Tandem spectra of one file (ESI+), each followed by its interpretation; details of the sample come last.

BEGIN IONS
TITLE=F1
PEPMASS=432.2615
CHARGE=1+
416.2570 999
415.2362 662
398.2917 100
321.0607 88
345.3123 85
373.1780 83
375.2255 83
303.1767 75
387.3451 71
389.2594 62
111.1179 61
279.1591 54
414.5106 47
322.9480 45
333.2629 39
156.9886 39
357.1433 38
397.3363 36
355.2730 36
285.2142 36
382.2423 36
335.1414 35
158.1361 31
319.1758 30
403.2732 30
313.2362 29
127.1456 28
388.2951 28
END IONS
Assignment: Fragments with one fitting formula: 111.1179 C8H15+. RT 0.6 min.

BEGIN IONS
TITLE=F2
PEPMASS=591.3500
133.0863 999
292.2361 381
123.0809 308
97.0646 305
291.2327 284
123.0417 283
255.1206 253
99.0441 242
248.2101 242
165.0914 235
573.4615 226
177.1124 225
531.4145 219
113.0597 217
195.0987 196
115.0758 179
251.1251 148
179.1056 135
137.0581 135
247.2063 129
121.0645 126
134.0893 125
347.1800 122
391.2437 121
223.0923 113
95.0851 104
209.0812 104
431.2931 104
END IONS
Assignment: Fragments with one fitting formula: 123.0809 C8H11O+, 115.0758 C6H11O2+, 95.0851 C7H11+. RT 6.8 min.

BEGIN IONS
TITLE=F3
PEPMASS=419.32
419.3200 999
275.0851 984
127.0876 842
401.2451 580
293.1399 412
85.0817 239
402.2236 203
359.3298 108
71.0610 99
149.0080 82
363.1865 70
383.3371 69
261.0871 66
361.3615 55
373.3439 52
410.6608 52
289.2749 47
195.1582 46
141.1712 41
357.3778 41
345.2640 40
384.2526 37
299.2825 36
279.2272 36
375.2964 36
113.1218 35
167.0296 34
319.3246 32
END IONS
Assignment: Fragments with one fitting formula: 127.0876 C6H11N2O+, 71.0610 C3H7N2+. RT 13.3 min.

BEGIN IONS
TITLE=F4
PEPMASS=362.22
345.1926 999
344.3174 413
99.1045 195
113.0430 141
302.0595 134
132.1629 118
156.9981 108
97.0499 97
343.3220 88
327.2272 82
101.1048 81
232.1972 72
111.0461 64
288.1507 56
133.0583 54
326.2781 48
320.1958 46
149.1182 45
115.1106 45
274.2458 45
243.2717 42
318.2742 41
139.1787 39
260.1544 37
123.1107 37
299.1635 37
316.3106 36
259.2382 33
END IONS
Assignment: Fragments with one fitting formula: 97.0499 C3H5N4+. RT 19.7 min.

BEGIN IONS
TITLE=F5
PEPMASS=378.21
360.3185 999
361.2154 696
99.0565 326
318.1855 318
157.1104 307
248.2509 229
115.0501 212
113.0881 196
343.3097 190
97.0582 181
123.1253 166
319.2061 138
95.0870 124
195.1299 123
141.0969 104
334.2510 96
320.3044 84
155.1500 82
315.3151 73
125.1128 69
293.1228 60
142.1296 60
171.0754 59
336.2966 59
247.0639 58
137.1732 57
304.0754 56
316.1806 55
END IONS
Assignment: Fragments with one fitting formula: 115.0501 C4H7N2O2+, 99.0565 C4H7N2O+. RT 22.1 min.

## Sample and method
Instrument: LTQ Velos ETD
Run type: blank
Method: LC-MS/MS lipidomics positive mode
Dataset: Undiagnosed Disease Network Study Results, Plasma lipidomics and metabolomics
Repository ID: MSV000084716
